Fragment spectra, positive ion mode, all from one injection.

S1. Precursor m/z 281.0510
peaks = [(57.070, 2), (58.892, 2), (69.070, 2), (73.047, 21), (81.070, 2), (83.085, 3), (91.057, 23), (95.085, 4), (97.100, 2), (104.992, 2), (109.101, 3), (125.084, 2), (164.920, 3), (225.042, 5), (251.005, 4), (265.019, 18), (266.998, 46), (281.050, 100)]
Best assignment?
Reads as siloxane background ion. Observed at 16.4 min.

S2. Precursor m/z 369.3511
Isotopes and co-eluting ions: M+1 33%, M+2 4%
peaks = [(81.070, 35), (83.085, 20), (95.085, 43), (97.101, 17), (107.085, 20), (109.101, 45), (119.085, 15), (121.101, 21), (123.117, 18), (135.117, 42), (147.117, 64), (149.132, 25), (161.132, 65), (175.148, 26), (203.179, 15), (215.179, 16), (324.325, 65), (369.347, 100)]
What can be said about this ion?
Small ions: 161.132 C12H17+, 147.117 C11H15+, 109.101 C8H13+. Formula: undetermined. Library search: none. Observed at 16.4 min.

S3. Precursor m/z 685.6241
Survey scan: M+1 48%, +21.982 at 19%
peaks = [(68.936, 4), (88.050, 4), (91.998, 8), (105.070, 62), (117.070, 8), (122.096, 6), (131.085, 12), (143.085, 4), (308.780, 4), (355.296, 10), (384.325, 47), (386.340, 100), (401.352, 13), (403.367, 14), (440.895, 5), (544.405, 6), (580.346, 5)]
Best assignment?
Best ion formula, uncertain: C44H81N2O3+. Observed at 16.4 min.
Structure candidates for C44H80N2O3 [M+H]+, most likely first: 0.15 CCCCCCCCCCCCCCCCCC(=O)NCc1cccc(CNC(=O)CCCCCCCCCCC(O)CCCCCC)c1 | 0.04 CCCCCCCCCCCCCCCCCC(=O)NCc1ccc(CNC(=O)CCCCCCCCCCC(O)CCCCCC)cc1 (in silico) | 0.81 none of these

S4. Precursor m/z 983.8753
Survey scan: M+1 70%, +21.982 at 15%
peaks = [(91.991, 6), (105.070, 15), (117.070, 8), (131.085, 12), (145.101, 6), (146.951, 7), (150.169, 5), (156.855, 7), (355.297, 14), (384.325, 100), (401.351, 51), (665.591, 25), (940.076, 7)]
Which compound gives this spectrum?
Small ions: 131.085 C10H11+, 117.070 C9H9+, 105.070 C8H9+. Formula: undetermined. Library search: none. Observed at 16.4 min.

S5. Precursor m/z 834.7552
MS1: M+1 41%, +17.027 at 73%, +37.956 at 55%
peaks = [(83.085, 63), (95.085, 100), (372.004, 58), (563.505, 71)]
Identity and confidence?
Best ion formula, uncertain: C52H100NO6+. Observed at 16.4 min.

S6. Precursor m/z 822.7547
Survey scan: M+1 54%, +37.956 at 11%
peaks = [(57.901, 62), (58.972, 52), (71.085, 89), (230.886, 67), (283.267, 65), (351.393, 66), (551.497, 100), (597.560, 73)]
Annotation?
Ion formula C51H100NO6+; adduct and structure open. A better scan would help confirm this. Some main peaks are unassigned, so the spectrum may be mixed. Observed at 16.4 min.

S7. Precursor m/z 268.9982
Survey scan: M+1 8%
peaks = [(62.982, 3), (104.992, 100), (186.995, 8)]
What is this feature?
Likely salt cluster ion: C6H9O6Na4+. Observed at 16.4 min.

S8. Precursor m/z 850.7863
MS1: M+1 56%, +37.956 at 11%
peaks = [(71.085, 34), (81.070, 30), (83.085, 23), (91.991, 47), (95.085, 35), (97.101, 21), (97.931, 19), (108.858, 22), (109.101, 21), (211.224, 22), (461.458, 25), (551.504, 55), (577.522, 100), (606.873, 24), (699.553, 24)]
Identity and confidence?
Assigned ions: 551.504 C35H67O4+, 95.085 C7H11+, 71.085 C5H11+. Ion formula C53H104NO6+; adduct and structure open. Observed at 16.4 min.

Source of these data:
Species: Homo sapiens
Mass spectrometer: Thermo Q Exactive Orbitrap
Treatment: 13C3 serine tracer
Material: lung cancer cells
Genotype: wild type
Method: reversed phase C18, positive mode
Strain: A549
Time: 24 hours
Dataset: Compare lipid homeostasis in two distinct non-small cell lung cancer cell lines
